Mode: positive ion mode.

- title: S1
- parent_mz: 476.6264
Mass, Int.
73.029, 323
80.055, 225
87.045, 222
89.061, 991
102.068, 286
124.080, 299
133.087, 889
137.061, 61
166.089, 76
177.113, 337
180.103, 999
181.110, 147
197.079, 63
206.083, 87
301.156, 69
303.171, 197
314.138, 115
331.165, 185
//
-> Fragments with one fitting formula: 89.061 C4H9O2+, 87.045 C4H7O2+, 73.029 C3H5O2+. Commonly read as 89.061 (polyethylene glycol unit), though other structures fit. No confident formula. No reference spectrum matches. tR 288 s.

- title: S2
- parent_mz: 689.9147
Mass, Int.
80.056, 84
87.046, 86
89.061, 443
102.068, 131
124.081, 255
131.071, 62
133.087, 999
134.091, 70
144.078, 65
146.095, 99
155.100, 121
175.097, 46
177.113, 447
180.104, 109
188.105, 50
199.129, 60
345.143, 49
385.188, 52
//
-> Fragments with one fitting formula: 89.061 C4H9O2+, 87.046 C4H7O2+. Commonly read as 89.061 (polyethylene glycol unit), though other structures fit. No confident formula. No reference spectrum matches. tR 285 s.

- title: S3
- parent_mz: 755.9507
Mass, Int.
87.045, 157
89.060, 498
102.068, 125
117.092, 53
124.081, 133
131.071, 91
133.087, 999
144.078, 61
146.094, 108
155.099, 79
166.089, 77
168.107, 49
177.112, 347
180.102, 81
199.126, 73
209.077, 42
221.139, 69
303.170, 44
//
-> Fragments with one fitting formula: 89.060 C4H9O2+, 87.045 C4H7O2+. Commonly read as 89.060 (polyethylene glycol unit), though other structures fit. No confident formula. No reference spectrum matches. tR 290 s.

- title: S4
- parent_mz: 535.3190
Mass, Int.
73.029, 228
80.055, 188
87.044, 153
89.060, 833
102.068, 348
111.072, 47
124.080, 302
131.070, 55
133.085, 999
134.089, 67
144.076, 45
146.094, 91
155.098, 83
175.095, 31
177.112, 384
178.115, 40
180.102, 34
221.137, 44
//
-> Fragments with one fitting formula: 89.060 C4H9O2+, 87.044 C4H7O2+, 73.029 C3H5O2+. Commonly read as 89.060 (polyethylene glycol unit), though other structures fit. No confident formula. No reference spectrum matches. tR 293 s.

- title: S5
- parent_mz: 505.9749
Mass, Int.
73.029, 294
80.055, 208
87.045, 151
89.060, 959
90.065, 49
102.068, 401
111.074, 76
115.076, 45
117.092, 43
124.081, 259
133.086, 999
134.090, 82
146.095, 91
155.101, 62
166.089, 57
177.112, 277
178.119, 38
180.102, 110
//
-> Fragments with one fitting formula: 89.060 C4H9O2+, 87.045 C4H7O2+, 73.029 C3H5O2+. Commonly read as 89.060 (polyethylene glycol unit), though other structures fit. No confident formula. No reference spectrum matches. tR 291 s.

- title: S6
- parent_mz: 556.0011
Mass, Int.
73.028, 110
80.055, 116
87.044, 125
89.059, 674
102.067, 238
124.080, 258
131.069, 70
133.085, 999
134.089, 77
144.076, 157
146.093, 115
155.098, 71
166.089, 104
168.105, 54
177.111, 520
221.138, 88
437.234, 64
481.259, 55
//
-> Fragments with one fitting formula: 89.059 C4H9O2+, 87.044 C4H7O2+, 73.028 C3H5O2+. Commonly read as 89.059 (polyethylene glycol unit), though other structures fit. No confident formula. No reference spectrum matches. tR 295 s.

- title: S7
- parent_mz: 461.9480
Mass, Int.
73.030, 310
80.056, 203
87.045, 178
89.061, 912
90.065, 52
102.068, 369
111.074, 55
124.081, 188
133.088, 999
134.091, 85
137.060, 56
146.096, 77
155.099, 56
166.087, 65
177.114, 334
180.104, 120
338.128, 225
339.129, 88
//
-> Fragments with one fitting formula: 89.061 C4H9O2+, 87.045 C4H7O2+, 73.030 C3H5O2+. Commonly read as 89.061 (polyethylene glycol unit), though other structures fit. No confident formula. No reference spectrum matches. tR 285 s.

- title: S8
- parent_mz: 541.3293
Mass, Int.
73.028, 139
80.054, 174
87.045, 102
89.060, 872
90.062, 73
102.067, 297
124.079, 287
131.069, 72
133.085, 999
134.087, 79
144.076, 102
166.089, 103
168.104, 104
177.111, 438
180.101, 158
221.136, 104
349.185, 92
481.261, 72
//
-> Fragments with one fitting formula: 89.060 C4H9O2+, 87.045 C4H7O2+, 73.028 C3H5O2+. Commonly read as 89.060 (polyethylene glycol unit), though other structures fit. No confident formula. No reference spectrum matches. tR 295 s.

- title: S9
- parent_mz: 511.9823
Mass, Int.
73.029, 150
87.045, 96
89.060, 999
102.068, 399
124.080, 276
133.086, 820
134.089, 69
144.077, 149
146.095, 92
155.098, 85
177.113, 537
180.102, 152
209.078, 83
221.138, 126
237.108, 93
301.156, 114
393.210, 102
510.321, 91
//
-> Fragments with one fitting formula: 89.060 C4H9O2+, 87.045 C4H7O2+, 73.029 C3H5O2+. Commonly read as 89.060 (polyethylene glycol unit), though other structures fit. No confident formula. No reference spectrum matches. tR 291 s.

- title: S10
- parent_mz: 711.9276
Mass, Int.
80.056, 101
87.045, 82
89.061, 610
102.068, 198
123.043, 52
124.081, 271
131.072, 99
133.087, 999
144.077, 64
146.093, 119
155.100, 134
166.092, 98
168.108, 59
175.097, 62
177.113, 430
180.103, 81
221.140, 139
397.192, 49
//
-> Fragments with one fitting formula: 89.061 C4H9O2+, 87.045 C4H7O2+. Commonly read as 89.061 (polyethylene glycol unit), though other structures fit. No confident formula. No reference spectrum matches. tR 287 s.

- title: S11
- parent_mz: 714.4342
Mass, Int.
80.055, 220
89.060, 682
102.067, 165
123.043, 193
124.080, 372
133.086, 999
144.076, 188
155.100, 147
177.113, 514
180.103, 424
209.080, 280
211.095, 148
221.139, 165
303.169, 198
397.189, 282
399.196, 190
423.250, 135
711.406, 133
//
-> Fragments with one fitting formula: 89.060 C4H9O2+. Commonly read as 89.060 (polyethylene glycol unit), though other structures fit. No confident formula. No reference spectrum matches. tR 288 s.

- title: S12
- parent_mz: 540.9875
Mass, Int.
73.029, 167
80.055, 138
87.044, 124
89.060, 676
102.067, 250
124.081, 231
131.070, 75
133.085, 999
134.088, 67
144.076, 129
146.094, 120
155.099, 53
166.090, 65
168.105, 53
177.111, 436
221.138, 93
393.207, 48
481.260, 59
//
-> Fragments with one fitting formula: 89.060 C4H9O2+, 87.044 C4H7O2+, 73.029 C3H5O2+. Commonly read as 89.060 (polyethylene glycol unit), though other structures fit. No confident formula. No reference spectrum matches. tR 294 s.

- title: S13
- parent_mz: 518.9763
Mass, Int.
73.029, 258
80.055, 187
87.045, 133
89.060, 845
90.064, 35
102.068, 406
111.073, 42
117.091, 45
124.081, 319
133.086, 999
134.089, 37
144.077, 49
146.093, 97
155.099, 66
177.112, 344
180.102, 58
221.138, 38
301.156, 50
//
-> Fragments with one fitting formula: 89.060 C4H9O2+, 87.045 C4H7O2+, 73.029 C3H5O2+. Commonly read as 89.060 (polyethylene glycol unit), though other structures fit. No confident formula. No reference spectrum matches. tR 291 s.

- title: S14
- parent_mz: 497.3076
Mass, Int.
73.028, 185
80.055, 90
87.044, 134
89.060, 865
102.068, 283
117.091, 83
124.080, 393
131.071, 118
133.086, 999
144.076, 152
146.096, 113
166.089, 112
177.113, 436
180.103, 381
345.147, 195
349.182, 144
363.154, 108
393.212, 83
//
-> Fragments with one fitting formula: 89.060 C4H9O2+, 87.044 C4H7O2+, 73.028 C3H5O2+. Commonly read as 89.060 (polyethylene glycol unit), though other structures fit. No confident formula. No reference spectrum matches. tR 290 s.

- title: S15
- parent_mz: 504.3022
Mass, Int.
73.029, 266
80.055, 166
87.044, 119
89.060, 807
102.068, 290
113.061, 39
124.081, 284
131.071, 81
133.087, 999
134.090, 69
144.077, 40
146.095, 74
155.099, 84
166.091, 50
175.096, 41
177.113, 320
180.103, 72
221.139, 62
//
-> Fragments with one fitting formula: 89.060 C4H9O2+, 87.044 C4H7O2+, 73.029 C3H5O2+. Commonly read as 89.060 (polyethylene glycol unit), though other structures fit. No confident formula. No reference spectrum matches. tR 290 s.

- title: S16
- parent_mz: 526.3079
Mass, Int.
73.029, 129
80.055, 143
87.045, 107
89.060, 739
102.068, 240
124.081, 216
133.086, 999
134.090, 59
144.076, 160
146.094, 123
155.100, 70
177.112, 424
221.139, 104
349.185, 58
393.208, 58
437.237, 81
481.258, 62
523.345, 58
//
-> Fragments with one fitting formula: 89.060 C4H9O2+, 87.045 C4H7O2+, 73.029 C3H5O2+. Commonly read as 89.060 (polyethylene glycol unit), though other structures fit. No confident formula. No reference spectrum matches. tR 292 s.

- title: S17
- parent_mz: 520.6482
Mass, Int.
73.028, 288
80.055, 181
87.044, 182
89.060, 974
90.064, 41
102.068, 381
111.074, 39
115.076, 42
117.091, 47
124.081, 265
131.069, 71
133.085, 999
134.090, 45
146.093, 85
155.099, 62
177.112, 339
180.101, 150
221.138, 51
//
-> Fragments with one fitting formula: 89.060 C4H9O2+, 87.044 C4H7O2+, 73.028 C3H5O2+. Commonly read as 89.060 (polyethylene glycol unit), though other structures fit. No confident formula. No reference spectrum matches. tR 293 s.

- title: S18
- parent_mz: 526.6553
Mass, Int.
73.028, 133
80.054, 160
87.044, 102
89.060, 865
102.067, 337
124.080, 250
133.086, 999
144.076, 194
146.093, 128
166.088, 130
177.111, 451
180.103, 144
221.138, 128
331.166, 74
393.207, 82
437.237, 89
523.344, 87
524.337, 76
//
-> Fragments with one fitting formula: 89.060 C4H9O2+, 87.044 C4H7O2+, 73.028 C3H5O2+. Commonly read as 89.060 (polyethylene glycol unit), though other structures fit. No confident formula. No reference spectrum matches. tR 293 s.

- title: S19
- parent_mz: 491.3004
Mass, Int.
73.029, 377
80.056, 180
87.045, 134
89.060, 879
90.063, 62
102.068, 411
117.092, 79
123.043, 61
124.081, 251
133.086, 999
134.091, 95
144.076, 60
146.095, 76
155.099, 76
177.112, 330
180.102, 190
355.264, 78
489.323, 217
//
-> Fragments with one fitting formula: 89.060 C4H9O2+, 87.045 C4H7O2+, 73.029 C3H5O2+. Commonly read as 89.060 (polyethylene glycol unit), though other structures fit. No confident formula. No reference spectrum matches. tR 289 s.

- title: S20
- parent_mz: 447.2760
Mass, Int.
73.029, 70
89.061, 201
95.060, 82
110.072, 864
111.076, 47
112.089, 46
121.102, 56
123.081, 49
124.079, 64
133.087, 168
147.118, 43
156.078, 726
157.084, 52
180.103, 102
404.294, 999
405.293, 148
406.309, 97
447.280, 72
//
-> Fragments with one fitting formula: 121.102 C9H13+, 89.061 C4H9O2+, 73.029 C3H5O2+. Commonly read as 89.061 (polyethylene glycol unit), though other structures fit. No confident formula. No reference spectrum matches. tR 285 s.

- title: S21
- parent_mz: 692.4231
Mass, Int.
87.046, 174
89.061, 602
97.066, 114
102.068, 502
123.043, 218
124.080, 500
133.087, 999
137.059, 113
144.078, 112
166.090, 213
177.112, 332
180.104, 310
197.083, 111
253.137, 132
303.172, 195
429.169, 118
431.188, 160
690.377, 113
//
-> Best ion formula, uncertain: C34H62NO13+. Confidence 0.56. tR 287 s.

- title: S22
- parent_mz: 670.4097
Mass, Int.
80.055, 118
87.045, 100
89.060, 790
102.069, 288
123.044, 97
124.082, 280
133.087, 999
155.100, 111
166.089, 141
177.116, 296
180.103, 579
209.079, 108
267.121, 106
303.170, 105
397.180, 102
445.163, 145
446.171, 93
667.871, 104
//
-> Fragments with one fitting formula: 89.060 C4H9O2+, 87.045 C4H7O2+. Commonly read as 89.060 (polyethylene glycol unit), though other structures fit. No confident formula. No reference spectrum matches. tR 284 s.

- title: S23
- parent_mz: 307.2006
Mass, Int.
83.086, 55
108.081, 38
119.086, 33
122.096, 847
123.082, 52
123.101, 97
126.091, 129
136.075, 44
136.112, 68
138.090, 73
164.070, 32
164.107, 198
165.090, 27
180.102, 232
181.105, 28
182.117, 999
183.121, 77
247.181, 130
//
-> Mass differences fit C2H4O2 to 247.181. Best ion formula, uncertain: C17H27N2O3+. Confidence 0.51. tR 293 s.

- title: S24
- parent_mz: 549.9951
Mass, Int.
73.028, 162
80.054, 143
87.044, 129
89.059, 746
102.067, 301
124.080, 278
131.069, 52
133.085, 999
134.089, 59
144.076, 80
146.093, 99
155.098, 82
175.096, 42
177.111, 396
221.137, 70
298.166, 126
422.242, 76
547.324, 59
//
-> Fragments with one fitting formula: 89.059 C4H9O2+, 87.044 C4H7O2+, 73.028 C3H5O2+. Commonly read as 89.059 (polyethylene glycol unit), though other structures fit. No confident formula. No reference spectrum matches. tR 294 s.

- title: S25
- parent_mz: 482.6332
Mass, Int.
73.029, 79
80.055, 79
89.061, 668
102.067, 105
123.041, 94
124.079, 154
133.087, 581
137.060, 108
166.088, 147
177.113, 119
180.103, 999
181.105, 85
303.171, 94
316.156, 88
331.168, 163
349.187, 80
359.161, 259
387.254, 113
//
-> Fragments with one fitting formula: 89.061 C4H9O2+, 73.029 C3H5O2+. Commonly read as 89.061 (polyethylene glycol unit), though other structures fit. No confident formula. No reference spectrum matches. tR 288 s.

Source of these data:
Species: Homo sapiens
Mass spectrometer: maXis
Preparation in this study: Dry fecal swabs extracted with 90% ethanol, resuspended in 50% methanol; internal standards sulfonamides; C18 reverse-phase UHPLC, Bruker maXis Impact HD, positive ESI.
This injection: material: feces (swab extract); extract: 90% ethanol, resuspended in 50% methanol; method: C18 RP-UHPLC, positive ESI, Bruker maXis Impact HD
Project: feeding study
Tags: human, fecal, swab wash test
Repository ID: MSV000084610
